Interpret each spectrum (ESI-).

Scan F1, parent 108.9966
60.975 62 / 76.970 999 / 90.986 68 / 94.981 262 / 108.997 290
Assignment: C2H5O3S-; most likely C2H6O3S as [M-H]-. No structure assigned. A better scan would help confirm this. Estimated probability 0.81. Retention 992 s. Energy setting: 40.
Assigned peaks: 60.975 CHOS- loss of CH4O2; 76.970 CHO2S- loss of CH4O; 90.986 C2H3O2S- loss of H2O; 94.981 CH3O3S- loss of CH2; 108.997 C2H5O3S- (precursor)
Possible structures for C2H6O3S [M-H]- (probability): C=S(=O)(O)OC, p=18%; Methyl methanesulfonate, COS(C)(=O)=O, p=4%; other, p=78%

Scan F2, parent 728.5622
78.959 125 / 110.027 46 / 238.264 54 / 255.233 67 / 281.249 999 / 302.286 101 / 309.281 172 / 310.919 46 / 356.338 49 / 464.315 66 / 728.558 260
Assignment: C41H79NO7P-; most likely C41H80NO7P as [M-H]-. No structure assigned. Class: Glycerophospholipids. Estimated probability 0.90. Retention 993 s. Energy setting: 40.
Assigned peaks: 78.959 O3P-; 255.233 C16H31O2-; 281.249 C18H33O2-; 302.286 C21H36N-; 309.281 C20H37O2-; 728.558 C41H79NO7P- (precursor)

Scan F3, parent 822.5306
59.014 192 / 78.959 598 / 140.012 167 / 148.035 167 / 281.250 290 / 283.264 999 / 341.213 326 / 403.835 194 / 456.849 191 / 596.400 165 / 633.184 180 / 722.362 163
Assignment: Tentative composition C45H77NO10P-. Class: Glycerophospholipids. Estimated probability 0.56. Retention 993 s. Energy setting: 40.
Assigned peaks: 59.014 C2H3O2-; 78.959 O3P-; 140.012 C2H7NO4P-; 281.250 C18H33O2-; 283.264 C18H35O2-; 341.213 C22H29O3-

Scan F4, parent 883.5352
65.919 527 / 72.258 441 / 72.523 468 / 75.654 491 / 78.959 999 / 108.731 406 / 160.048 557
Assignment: Tentative composition C47H80O13P-. A better scan would help confirm this. Some main peaks are unassigned, so the spectrum may be mixed. Retention 996 s. Energy setting: 40.

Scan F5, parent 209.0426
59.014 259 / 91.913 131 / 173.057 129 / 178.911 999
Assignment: Reads as inorganic or metal-containing ion. Estimated probability 0.65. Retention 999 s. Energy setting: 40.

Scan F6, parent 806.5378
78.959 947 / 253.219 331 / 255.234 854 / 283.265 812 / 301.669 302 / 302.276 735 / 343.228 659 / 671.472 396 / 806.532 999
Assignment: Probably PE 40:6;O, C45H78NO9P, as [M-H]-. Estimated probability 0.87. Retention 1000 s. Energy setting: 40.
Assigned peaks: 78.959 O3P-; 253.219 C16H29O2-; 255.234 C16H31O2-; 283.265 C18H35O2-; 671.472 C40H66NO5P-•; 806.532 C45H77NO9P- (precursor)

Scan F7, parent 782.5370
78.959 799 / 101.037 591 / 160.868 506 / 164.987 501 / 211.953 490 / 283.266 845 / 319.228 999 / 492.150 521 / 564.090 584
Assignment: Tentative composition C43H77NO9P-. Retention 1000 s. Energy setting: 40.

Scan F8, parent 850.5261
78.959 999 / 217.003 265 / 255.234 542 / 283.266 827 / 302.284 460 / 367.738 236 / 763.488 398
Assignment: Tentative composition C46H77NO11P-. Estimated probability 0.61. Retention 1000 s. Energy setting: 40.
Assigned peaks: 78.959 O3P-; 255.234 C16H31O2-; 283.266 C18H35O2-

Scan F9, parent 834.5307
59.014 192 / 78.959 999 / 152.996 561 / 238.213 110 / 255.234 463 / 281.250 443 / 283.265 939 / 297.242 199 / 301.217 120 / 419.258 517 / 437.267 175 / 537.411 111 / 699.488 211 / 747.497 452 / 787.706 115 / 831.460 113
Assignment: A weak lead: PS 40:6, C46H78NO10P, [M-H]-. Estimated probability 0.53. Retention 1001 s. Energy setting: 40.
Assigned peaks: 59.014 C2H3O2-; 78.959 O3P-; 152.996 C3H6O5P-; 255.234 C16H31O2-; 281.250 C18H33O2-; 283.265 C18H35O2-; 419.258 C21H40O6P-; 537.411 C32H58O4P-; 747.497 C43H72O8P- loss of C3H5NO2

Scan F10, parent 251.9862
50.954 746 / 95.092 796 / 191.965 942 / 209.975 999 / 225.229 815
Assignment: Reads as inorganic or metal-containing ion. Estimated probability 0.65. Retention 1008 s. Energy setting: 40.

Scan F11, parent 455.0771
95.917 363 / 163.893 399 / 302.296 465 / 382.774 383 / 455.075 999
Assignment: Reads as inorganic or metal-containing ion. Estimated probability 0.65. Retention 1015 s. Energy setting: 40.

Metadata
Sample origin: Mus musculus
Mass spectrometer: Thermo Q Exactive HF hybrid Orbitrap
Material: anterior cingulate cortex
Genotype: wild type
Strain: FVB129 (wild-type control for FMR1)
Run details: sample source: Anterior Cingulate Cortex; chromatography: Reversed phase; Thermo Hypersil GOLD aQ (100 x 2.1mm,1.9um); treatment: WT
Dataset: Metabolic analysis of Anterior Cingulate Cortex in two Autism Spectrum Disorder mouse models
